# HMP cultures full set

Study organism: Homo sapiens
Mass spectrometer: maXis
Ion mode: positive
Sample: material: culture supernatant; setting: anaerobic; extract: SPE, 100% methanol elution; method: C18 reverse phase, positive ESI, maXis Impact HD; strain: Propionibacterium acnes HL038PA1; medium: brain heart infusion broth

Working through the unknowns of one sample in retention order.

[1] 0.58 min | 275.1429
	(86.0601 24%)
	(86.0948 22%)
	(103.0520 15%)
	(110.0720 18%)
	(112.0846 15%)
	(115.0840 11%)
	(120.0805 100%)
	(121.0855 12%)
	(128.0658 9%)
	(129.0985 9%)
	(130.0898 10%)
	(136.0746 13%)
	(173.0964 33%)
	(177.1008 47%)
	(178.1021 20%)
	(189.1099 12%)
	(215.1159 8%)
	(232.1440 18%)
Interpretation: Low-mass fragments fit 86.0601 C4H8NO+.

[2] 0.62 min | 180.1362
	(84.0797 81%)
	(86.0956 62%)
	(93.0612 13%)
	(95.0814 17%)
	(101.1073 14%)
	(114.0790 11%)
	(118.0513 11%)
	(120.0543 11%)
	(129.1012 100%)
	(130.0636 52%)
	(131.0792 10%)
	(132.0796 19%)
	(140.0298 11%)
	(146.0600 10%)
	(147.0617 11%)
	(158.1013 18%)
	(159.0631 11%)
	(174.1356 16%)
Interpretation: Ion formula probably C9H19NNaO+. This ion alone may not settle the call. Some main peaks are unassigned, so the spectrum may be mixed.

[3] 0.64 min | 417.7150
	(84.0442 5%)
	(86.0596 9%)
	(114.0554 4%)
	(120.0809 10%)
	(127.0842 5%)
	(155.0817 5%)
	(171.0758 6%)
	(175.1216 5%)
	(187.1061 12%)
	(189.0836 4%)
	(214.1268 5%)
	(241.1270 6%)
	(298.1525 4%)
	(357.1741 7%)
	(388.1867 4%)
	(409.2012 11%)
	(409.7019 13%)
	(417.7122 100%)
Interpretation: Low-mass fragments fit 120.0809 C8H10N+, 114.0554 C5H8NO2+, 86.0596 C4H8NO+, 84.0442 C4H6NO+.

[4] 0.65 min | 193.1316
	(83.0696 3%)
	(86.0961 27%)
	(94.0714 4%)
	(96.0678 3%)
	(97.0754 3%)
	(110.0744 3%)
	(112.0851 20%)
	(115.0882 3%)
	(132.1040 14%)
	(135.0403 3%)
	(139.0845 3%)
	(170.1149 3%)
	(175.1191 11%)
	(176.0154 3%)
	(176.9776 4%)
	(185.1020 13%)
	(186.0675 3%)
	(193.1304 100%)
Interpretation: Low-mass fragments fit 97.0754 C5H9N2+, 86.0961 C5H12N+.

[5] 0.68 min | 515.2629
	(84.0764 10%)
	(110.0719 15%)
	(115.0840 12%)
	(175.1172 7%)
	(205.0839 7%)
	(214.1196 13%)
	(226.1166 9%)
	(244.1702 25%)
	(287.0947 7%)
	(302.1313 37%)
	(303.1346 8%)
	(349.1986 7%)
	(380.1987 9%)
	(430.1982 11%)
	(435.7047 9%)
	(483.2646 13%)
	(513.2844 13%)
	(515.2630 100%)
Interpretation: Unassigned.

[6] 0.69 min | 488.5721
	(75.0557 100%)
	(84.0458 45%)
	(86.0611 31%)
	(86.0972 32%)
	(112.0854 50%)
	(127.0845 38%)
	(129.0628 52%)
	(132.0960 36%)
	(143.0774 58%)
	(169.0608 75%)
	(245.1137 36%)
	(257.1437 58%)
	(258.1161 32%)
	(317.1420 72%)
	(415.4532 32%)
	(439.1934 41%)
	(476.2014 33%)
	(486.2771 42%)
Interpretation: Low-mass fragments fit 86.0972 C5H12N+, 75.0557 C2H7N2O+.

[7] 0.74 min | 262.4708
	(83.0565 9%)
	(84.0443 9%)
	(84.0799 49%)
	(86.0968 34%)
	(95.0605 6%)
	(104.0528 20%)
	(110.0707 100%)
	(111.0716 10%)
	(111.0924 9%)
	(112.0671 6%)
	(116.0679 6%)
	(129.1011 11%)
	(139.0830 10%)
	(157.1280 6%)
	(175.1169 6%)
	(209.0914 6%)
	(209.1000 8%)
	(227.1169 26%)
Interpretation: Not annotated.

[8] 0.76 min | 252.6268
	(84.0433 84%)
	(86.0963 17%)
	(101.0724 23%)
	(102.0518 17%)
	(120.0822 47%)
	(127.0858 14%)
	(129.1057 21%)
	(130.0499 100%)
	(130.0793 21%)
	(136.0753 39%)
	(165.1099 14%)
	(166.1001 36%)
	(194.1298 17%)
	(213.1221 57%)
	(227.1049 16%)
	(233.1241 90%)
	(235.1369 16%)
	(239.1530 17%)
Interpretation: No confident match or formula.

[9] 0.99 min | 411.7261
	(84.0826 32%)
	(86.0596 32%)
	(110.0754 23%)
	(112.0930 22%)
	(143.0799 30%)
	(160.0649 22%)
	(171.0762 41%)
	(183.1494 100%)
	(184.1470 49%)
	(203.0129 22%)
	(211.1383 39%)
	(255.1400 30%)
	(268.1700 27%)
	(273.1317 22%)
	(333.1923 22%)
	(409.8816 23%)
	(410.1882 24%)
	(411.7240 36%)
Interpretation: Low-mass fragments fit 86.0596 C4H8NO+.

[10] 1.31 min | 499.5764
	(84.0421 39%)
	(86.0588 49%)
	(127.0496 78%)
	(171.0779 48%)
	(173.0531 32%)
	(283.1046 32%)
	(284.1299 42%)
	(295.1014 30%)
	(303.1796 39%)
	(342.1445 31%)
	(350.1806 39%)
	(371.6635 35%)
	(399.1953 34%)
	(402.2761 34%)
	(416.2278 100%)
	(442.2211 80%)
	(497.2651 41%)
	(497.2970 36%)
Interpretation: Low-mass fragments fit 86.0588 C4H8NO+.

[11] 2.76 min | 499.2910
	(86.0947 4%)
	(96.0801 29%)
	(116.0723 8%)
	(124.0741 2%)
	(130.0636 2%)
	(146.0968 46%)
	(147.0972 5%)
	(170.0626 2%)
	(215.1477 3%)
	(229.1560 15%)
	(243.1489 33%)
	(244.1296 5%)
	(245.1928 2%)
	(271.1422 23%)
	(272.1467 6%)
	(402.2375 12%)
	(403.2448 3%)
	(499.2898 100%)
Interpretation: Likely formula C27H38N4O5 ([M+H]+, ion C27H39N4O5+). Confidence 0.83.
Annotated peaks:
- 96.0801 C6H10N+
- 130.0636 C9H8N+
- 146.0968 C10H12N+
- 229.1560 C14H19N3+•
- 243.1489 C15H19N2O+
- 244.1296 C10H18N3O4+
- 271.1422 C16H19N2O2+
- 402.2375 C22H32N3O4+ loss of C5H7NO
- 403.2448 C24H35O5+ loss of C3H4N4
- 499.2898 precursor

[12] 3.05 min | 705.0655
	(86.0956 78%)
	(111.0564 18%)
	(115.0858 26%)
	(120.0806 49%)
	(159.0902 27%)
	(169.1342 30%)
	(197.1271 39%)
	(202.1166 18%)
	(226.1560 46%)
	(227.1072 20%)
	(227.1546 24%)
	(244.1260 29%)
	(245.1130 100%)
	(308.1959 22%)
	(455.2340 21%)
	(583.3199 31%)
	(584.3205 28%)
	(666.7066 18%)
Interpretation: Low-mass fragments fit 169.1342 C9H17N2O+, 120.0806 C8H10N+, 115.0858 C5H11N2O+, 86.0956 C5H12N+.

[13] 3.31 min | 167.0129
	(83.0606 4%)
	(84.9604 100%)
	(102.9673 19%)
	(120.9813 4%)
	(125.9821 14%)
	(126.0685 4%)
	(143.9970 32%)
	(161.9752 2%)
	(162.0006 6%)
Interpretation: Reads as inorganic or metal-containing ion. Confidence 0.80.

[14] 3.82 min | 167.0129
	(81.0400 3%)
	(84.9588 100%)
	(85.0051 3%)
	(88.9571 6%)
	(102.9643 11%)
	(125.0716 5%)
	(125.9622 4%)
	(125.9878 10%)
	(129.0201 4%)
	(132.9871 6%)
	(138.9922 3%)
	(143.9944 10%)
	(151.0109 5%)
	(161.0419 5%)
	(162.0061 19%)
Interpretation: Reads as inorganic or metal-containing ion. Confidence 0.80.

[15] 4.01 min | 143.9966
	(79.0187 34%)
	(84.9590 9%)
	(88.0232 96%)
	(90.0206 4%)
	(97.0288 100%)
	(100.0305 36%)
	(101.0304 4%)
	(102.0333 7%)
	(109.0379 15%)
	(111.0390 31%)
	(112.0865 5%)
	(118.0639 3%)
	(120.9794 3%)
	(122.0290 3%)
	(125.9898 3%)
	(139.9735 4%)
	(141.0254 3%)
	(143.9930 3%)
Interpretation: Low-mass fragments fit 97.0288 C5H5O2+, 79.0187 C5H3O+.
